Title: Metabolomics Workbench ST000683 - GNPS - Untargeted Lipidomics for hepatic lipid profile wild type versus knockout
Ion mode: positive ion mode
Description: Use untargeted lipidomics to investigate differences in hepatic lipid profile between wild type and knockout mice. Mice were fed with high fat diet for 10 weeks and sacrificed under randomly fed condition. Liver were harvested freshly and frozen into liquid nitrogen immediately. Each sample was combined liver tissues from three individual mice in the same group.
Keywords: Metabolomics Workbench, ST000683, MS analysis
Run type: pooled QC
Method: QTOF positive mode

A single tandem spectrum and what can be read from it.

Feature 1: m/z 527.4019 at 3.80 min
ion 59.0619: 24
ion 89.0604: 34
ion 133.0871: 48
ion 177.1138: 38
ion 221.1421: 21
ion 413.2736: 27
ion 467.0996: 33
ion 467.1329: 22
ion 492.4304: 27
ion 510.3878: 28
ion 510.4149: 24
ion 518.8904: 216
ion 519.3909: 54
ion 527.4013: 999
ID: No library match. No formula scored well. Fragments with one fitting formula: 89.0604 C4H9O2+.
